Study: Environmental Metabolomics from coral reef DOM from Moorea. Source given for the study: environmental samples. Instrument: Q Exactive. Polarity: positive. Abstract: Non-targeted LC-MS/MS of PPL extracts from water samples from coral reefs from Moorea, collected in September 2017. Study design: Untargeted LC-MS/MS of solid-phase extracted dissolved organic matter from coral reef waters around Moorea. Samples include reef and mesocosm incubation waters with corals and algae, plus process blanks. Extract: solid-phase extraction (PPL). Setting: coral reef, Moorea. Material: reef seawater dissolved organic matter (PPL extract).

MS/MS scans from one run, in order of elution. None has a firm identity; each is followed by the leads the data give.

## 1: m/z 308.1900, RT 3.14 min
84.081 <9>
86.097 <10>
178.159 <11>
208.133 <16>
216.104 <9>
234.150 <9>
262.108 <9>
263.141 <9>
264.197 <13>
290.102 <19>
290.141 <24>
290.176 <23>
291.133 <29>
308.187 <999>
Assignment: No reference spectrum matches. Formula: undetermined. Small ions: 86.097 C5H12N+, 84.081 C5H10N+. Often a marker: 86.097 (leucine or isoleucine immonium), 84.081 (lysine or pipecolate immonium); isomers are possible.

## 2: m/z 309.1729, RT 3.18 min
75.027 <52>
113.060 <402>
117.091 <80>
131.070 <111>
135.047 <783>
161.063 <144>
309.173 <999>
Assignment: Best ion formula, uncertain: C14H29O5S+. Confidence 0.59.
Assigned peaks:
- 75.027 C3H7S+
- 113.060 C6H9O2+
- 117.091 C6H13O2+
- 131.070 C6H11O3+
- 135.047 C5H11O2S+
- 161.063 C7H13O2S+
- 309.173 C14H29O5S+ (precursor)

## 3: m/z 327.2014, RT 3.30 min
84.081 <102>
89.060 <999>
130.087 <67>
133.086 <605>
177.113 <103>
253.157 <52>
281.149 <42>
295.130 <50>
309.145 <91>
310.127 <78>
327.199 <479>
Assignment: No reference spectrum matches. Formula: undetermined. Small ions: 133.086 C6H13O3+, 130.087 C6H12NO2+, 89.060 C4H9O2+, 84.081 C5H10N+. Often a marker: 133.086 (polyethylene glycol unit), 89.060 (polyethylene glycol unit); isomers are possible.

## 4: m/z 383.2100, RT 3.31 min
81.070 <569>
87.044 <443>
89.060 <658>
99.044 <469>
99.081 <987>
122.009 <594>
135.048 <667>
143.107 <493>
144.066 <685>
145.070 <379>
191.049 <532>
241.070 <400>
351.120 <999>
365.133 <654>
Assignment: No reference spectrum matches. Formula: undetermined. Small ions: 144.066 C6H10NO3+, 143.107 C8H15O2+, 99.081 C6H11O+, 99.044 C5H7O2+, 89.060 C4H9O2+, 87.044 C4H7O2+, 81.070 C6H9+. Often a marker: 89.060 (polyethylene glycol unit); isomers are possible.

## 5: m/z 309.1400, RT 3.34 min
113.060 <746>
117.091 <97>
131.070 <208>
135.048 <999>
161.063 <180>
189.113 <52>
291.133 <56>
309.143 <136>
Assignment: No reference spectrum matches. Formula: undetermined.

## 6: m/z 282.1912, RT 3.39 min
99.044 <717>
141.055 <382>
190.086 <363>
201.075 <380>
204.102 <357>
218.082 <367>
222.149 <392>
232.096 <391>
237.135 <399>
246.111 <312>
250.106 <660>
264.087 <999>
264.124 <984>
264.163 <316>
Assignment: Best ion formula, uncertain: C12H28NO6+. A better scan would help confirm this.

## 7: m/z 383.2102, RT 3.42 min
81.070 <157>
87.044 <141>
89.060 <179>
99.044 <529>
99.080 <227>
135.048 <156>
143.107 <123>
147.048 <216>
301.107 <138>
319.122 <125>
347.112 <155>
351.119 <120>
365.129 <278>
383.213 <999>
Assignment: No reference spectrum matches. Formula: undetermined. Small ions: 143.107 C8H15O2+, 99.080 C6H11O+, 99.044 C5H7O2+, 89.060 C4H9O2+, 87.044 C4H7O2+, 81.070 C6H9+. Often a marker: 89.060 (polyethylene glycol unit); isomers are possible.

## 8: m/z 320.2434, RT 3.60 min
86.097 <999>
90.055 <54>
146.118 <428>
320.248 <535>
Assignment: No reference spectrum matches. Tentative formulas, best first: C16H34NO5+ (79% of fragment height). Small ions: 146.118 C7H16NO2+, 90.055 C3H8NO2+, 86.097 C5H12N+. Often a marker: 86.097 (leucine or isoleucine immonium); isomers are possible.

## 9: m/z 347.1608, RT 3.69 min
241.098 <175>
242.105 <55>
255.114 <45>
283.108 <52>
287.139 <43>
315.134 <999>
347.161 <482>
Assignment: [M+H]+ of C18H22N2O5; a weak lead is COc1cc(-c2nc3c(n2O)C(=O)CC(C)(C)C3)cc(OC)c1OC or something close to it. Confidence 0.52.
Assigned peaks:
- 241.098 C14H13N2O2+
- 255.114 C15H15N2O2+ (C3H8O3 lost)
- 283.108 C16H15N2O3+ (C2H8O2 lost)
- 287.139 C16H19N2O3+ (C2H4O2 lost)
- 315.134 C17H19N2O4+ (CH4O lost)
- 347.161 C18H23N2O5+ (precursor)

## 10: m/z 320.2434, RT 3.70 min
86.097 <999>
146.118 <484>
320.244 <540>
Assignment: Best ion formula, uncertain: C16H34NO5+. Confidence 0.57.
Assigned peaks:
- 86.097 C5H12N+
- 146.118 C7H16NO2+
- 320.244 C16H34NO5+ (precursor)

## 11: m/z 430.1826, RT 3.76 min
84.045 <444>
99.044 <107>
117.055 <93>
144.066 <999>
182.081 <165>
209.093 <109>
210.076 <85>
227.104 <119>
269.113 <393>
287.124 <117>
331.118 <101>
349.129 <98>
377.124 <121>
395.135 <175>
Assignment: Best ion formula, uncertain: C18H28N3O9+. Confidence 0.54.
Assigned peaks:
- 84.045 C4H6NO+
- 99.044 C5H7O2+
- 117.055 C5H9O3+
- 144.066 C6H10NO3+
- 182.081 C9H12NO3+
- 209.093 C10H13N2O3+
- 210.076 C10H12NO4+
- 227.104 C10H15N2O4+
- 269.113 C12H17N2O5+
- 287.124 C12H19N2O6+
- 331.118 C16H17N3O5+•

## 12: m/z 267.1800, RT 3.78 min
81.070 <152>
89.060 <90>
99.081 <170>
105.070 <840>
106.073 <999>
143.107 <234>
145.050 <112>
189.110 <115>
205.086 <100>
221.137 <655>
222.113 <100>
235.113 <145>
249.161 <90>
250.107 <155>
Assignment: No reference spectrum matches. Formula: undetermined. Neutral losses: C2H6O to 221.137. Small ions: 89.060 C4H9O2+.

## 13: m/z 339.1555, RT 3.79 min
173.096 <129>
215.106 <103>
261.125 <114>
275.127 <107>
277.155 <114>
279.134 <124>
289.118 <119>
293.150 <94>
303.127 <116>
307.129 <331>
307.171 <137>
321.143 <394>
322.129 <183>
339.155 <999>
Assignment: Composition C16H23N2O6+; not identified further. Another ion of the same compound would help confirm this. Confidence 0.91.
Assigned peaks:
- 173.096 C12H13O+
- 215.106 C14H15O2+
- 277.155 C15H21N2O3+ (CH2O3 lost)
- 279.134 C14H19N2O4+ (C2H4O2 lost)
- 289.118 C15H17N2O4+ (CH6O2 lost)
- 293.150 C15H21N2O4+ (CH2O2 lost)
- 307.129 C15H19N2O5+ (CH4O lost)
- 322.129 C16H20NO6+ (NH3 lost)
- 339.155 C16H23N2O6+ (precursor)

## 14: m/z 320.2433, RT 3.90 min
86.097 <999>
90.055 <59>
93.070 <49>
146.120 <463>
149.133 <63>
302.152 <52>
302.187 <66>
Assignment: Ion C16H34NO5+, likely [M+H]+ of C16H33NO5; structure open. A better scan would help confirm this. Confidence 0.74.
Assigned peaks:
- 86.097 C5H12N+
- 90.055 C3H8NO2+
- 93.070 C7H9+
- 149.133 C11H17+

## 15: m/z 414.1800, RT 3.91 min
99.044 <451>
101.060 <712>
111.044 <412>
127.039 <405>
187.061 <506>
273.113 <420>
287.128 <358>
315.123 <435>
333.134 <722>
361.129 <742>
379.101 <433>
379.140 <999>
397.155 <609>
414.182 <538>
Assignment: Reads as metal adduct ion. A better scan would help confirm this. Confidence 0.73.

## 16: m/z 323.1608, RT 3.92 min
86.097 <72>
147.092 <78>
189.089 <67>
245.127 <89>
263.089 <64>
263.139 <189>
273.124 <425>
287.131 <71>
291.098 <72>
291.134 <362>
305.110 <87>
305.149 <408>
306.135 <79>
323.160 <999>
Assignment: Best ion formula, uncertain: C16H23N2O5+. Confidence 0.82.
Assigned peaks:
- 86.097 C5H12N+
- 147.092 C9H11N2+
- 263.139 C14H19N2O3+ (C2H4O2 lost)
- 273.124 C15H17N2O3+ (CH6O2 lost)
- 291.134 C15H19N2O4+ (CH4O lost)
- 305.149 C16H21N2O4+ (H2O lost)
- 323.160 C16H23N2O5+ (precursor)

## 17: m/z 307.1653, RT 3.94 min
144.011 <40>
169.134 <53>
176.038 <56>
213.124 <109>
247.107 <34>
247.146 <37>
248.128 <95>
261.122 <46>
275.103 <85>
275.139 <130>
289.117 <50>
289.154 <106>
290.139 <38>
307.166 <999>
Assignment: Ion C16H23N2O4+, likely [M+H]+ of C16H22N2O4; structure open. Confidence 0.71.
Assigned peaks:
- 169.134 C9H17N2O+
- 213.124 C10H17N2O3+ (C6H6O lost)
- 248.128 C14H18NO3+ (C2H5NO lost)
- 275.139 C15H19N2O3+ (CH4O lost)
- 289.154 C16H21N2O3+ (H2O lost)
- 290.139 C16H20NO4+ (NH3 lost)
- 307.166 C16H23N2O4+ (precursor)
Candidates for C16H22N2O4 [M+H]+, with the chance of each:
- Diatretol, COC1(CC(C)C)NC(=O)C(O)(Cc2ccccc2)NC1=O: 0.46
- 1,4-bis(7-oxoazepan-2-yl)but-2-ene-1,4-dione, O=C1CCCCC(C(=O)C=CC(=O)C2CCCCC(=O)N2)N1: 0.09
- other: 0.45

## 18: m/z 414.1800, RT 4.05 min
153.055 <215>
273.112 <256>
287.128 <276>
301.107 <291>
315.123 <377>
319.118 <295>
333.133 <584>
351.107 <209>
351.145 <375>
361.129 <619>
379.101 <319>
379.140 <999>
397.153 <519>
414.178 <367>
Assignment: Reads as metal adduct ion. Confidence 0.74.

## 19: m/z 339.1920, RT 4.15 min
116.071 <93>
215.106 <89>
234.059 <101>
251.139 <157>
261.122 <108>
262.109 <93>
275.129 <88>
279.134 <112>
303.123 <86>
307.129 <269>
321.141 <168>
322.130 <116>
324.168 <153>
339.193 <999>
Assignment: Reads as metal adduct ion. Confidence 0.58.

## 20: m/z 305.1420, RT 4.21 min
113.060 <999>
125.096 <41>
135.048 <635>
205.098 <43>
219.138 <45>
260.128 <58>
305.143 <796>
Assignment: Best ion formula, uncertain: C14H25O5S+. A better scan would help confirm this. Confidence 0.75.
Assigned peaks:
- 113.060 C6H9O2+
- 125.096 C8H13O+
- 135.048 C5H11O2S+
- 219.138 C14H19O2+ (H6O3S lost)
- 305.143 C14H25O5S+ (precursor)

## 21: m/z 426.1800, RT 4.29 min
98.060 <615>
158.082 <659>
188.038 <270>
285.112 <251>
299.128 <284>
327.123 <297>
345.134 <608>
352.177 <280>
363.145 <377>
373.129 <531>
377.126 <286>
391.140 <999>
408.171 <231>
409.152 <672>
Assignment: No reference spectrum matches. Formula: undetermined. Neutral losses: NH3 to 409.152. Small ions: 158.082 C7H12NO3+, 98.060 C5H8NO+.

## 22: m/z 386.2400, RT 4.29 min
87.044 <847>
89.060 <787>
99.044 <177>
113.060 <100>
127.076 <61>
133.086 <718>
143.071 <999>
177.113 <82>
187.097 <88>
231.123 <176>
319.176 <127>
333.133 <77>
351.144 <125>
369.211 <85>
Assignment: Ion C16H36NO9+, likely [M+NH4]+ of C16H32O9; structure open. Confidence 0.85.
Assigned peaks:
- 87.044 C4H7O2+
- 89.060 C4H9O2+
- 99.044 C5H7O2+
- 113.060 C6H9O2+
- 127.076 C7H11O2+
- 133.086 C6H13O3+
- 143.071 C7H11O3+
- 177.113 C8H17O4+
- 187.097 C9H15O4+
- 319.176 C15H27O7+ (CH9NO2 lost)
- 369.211 C16H33O9+ (NH3 lost)

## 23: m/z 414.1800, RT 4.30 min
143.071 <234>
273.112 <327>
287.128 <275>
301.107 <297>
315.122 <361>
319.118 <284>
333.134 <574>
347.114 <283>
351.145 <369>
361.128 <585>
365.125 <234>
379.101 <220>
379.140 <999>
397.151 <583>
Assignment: Reads as metal adduct ion. Confidence 0.74.

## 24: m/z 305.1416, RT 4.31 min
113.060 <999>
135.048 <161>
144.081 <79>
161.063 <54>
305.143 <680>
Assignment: Best ion formula, uncertain: C14H25O5S+. A better scan would help confirm this. Confidence 0.74.
Assigned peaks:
- 113.060 C6H9O2+
- 135.048 C5H11O2S+
- 161.063 C7H13O2S+
- 305.143 C14H25O5S+ (precursor)

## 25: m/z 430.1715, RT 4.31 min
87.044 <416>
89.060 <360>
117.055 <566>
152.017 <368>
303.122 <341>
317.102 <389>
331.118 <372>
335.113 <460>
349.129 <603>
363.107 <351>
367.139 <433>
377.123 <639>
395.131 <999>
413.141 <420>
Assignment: Composition C19H28NO10+; not identified further. Confidence 1.00.
Assigned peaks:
- 87.044 C4H7O2+
- 89.060 C4H9O2+
- 117.055 C5H9O3+
- 303.122 C17H19O5+
- 317.102 C17H17O6+
- 331.118 C18H19O6+ (CH9NO4 lost)
- 335.113 C17H19O7+ (C2H9NO3 lost)
- 349.129 C18H21O7+ (CH7NO3 lost)
- 363.107 C18H19O8+ (CH9NO2 lost)
- 367.139 C18H23O8+ (CH5NO2 lost)
- 377.123 C19H21O8+ (2 H2O + NH3 lost)

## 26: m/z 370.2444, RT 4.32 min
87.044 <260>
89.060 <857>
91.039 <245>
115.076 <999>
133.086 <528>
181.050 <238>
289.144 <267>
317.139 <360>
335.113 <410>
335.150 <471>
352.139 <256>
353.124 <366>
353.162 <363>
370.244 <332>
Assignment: Ion C16H36NO8+, likely [M+NH4]+ of C16H32O8; structure open.

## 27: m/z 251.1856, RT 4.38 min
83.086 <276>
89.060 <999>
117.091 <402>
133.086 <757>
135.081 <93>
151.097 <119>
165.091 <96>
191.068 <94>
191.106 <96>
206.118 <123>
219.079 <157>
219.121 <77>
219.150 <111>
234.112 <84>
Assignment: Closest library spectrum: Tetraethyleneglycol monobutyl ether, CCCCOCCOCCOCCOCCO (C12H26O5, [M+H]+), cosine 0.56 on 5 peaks; too weak to name it. Tentative formulas, best first: C12H27O5+ (57% of fragment height). The first would be C12H26O5 as [M+H]+. Under C12H27O5+: fragments: 151.097 C6H15O4+, 135.081 C9H11O+, 133.086 C6H13O3+, 117.091 C6H13O2+, 89.060 C4H9O2+, 83.086 C6H11+.

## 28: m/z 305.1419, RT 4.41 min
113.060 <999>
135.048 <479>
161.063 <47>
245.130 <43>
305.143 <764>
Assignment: Best ion formula, uncertain: C14H25O5S+. Confidence 0.76.
Assigned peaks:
- 113.060 C6H9O2+
- 135.048 C5H11O2S+
- 161.063 C7H13O2S+
- 305.143 C14H25O5S+ (precursor)

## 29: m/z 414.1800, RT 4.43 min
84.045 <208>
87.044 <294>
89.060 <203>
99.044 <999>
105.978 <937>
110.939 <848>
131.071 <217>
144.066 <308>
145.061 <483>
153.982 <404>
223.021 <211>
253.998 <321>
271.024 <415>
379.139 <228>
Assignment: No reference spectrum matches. Formula: undetermined. Small ions: 145.061 C5H9N2O3+, 144.066 C6H10NO3+, 131.071 C6H11O3+, 99.044 C5H7O2+, 89.060 C4H9O2+, 87.044 C4H7O2+, 84.045 C4H6NO+. Often a marker: 89.060 (polyethylene glycol unit), 84.045 (glutamate or glutamine fragment); isomers are possible.
